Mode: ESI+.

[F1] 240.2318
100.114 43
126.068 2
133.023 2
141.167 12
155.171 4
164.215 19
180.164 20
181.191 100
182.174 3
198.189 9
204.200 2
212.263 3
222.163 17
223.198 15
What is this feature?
Tentative composition C15H30NO+. Much of the strong signal is not assigned to this ion. It comes off at 5350 s.

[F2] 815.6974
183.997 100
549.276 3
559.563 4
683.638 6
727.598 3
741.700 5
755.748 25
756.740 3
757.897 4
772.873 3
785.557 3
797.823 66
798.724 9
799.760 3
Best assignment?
Tentative composition C47H96N2O6P+. Much of the strong signal is not assigned to this ion. It comes off at 5352 s.

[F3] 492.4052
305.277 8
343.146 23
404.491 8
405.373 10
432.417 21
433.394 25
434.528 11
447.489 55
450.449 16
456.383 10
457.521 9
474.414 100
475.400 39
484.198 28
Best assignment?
Tentative composition C30H54NO4+. This scan alone may not settle the call. Much of the strong signal is not assigned to this ion. It comes off at 5353 s.

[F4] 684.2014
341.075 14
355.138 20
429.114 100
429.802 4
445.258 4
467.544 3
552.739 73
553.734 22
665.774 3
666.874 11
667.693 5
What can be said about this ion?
Reads as siloxane background ion. This scan alone may not settle the call. Estimated probability 0.93. It comes off at 5359 s.

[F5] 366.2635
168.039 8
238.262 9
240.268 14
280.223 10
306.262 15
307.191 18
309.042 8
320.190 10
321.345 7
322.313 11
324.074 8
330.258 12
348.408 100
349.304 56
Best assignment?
Tentative composition C21H36NO4+. This scan alone may not settle the call. Much of the strong signal is not assigned to this ion. It comes off at 5364 s.

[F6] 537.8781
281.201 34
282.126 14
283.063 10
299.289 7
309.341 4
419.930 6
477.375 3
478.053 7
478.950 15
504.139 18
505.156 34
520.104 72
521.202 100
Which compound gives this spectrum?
Reads as inorganic or metal-containing ion. This scan alone may not settle the call. Estimated probability 0.78. It comes off at 5366 s.

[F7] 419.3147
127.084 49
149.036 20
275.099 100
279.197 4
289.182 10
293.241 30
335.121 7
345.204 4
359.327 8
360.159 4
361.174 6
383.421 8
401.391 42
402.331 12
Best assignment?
Tentative composition C26H43O4+. This scan alone may not settle the call. Much of the strong signal is not assigned to this ion. It comes off at 5367 s.

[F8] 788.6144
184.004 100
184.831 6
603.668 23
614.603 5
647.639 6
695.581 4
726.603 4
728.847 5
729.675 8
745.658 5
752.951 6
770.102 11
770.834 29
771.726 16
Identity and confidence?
Tentative composition C44H87NO8P+. It comes off at 5368 s.

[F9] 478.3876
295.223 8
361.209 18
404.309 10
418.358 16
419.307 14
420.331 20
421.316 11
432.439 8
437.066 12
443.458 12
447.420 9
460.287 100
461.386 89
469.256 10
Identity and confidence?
Tentative composition C29H52NO4+. It comes off at 5372 s.

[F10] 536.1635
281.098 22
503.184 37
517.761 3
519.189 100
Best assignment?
Reads as siloxane background ion. This scan alone may not settle the call. Estimated probability 0.93. It comes off at 5374 s.

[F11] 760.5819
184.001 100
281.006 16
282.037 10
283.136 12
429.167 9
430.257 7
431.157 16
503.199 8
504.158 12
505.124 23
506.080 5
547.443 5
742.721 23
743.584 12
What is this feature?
Tentative composition C42H83NO8P+. Estimated probability 0.59. It comes off at 5377 s.
Peaks: 184.001 = C3H7NO6P+ | 282.037 = C8H13NO8P+ | 430.257 = C18H41NO8P+

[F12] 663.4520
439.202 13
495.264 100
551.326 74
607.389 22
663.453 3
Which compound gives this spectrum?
[M+H]+ of C42H63O4P; probably Tris(2,4-di-tert-butylphenyl)phosphate, CC(C)(C)c1ccc(OP(=O)(Oc2ccc(C(C)(C)C)cc2C(C)(C)C)Oc2ccc(C(C)(C)C)cc2C(C)(C)C)c(C(C)(C)C)c1 or a near isomer. Class: Organic phosphoric acids and derivatives. Estimated probability 0.75. It comes off at 5381 s.
Chance of each structure for C42H63O4P [M+H]+: Tris(2,4-di-tert-butylphenyl)phosphate, CC(C)(C)c1ccc(OP(=O)(Oc2ccc(C(C)(C)C)cc2C(C)(C)C)Oc2ccc(C(C)(C)C)cc2C(C)(C)C)c(C(C)(C)C)c1 49% | tris(3,5-ditert-butylphenyl) phosphate, CC(C)(C)c1cc(OP(=O)(Oc2cc(C(C)(C)C)cc(C(C)(C)C)c2)Oc2cc(C(C)(C)C)cc(C(C)(C)C)c2)cc(C(C)(C)C)c1 4% | none of these 47%
Peaks: 439.202 = C26H32O4P+ | 495.264 = C30H40O4P+ (loss of C12H24) | 551.326 = C34H48O4P+ (loss of C8H16) | 607.389 = C38H56O4P+ (loss of C4H8) | 663.453 = C42H64O4P+ precursor

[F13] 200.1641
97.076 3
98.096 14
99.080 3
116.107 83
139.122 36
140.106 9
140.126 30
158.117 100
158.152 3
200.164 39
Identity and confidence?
Ion C11H22NO2+, likely [M+H]+ of C11H21NO2; structure open. Estimated probability 0.74. It comes off at 5388 s.
Peaks: 98.096 = C6H12N+ (loss of C5H10O2) | 116.107 = C6H14NO+ (loss of C5H8O) | 140.106 = C8H14NO+ (loss of C3H8O) | 158.117 = C8H16NO2+ (loss of C3H6) | 200.164 = C11H22NO2+ precursor

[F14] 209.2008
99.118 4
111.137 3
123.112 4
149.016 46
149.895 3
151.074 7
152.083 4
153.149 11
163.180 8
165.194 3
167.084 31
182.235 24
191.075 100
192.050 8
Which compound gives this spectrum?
Ion formula C13H25N2+; adduct and structure open. This scan alone may not settle the call. Much of the strong signal is not assigned to this ion. It comes off at 5390 s.

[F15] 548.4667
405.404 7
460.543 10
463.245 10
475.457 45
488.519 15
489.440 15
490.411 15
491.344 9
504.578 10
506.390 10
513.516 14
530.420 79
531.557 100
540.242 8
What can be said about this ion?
Tentative composition C34H62NO4+. This scan alone may not settle the call. It comes off at 5402 s.

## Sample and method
Organism or sample type: Homo sapiens
Acquired on: LTQ Orbitrap Velos
Preparation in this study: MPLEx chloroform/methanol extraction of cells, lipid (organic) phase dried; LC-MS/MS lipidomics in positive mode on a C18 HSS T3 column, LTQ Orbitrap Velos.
Study design: Lipidomics of primary human lung fibroblasts infected with recombinant MERS coronavirus (icMERS-CoV) or mock-infected, sampled over a 0 to 48 h time course. The design aims to capture host lipid responses to infection.
Material: primary lung fibroblasts
Time: 0 h
Method: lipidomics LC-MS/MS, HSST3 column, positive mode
Treatment: mock infection (control)
Project: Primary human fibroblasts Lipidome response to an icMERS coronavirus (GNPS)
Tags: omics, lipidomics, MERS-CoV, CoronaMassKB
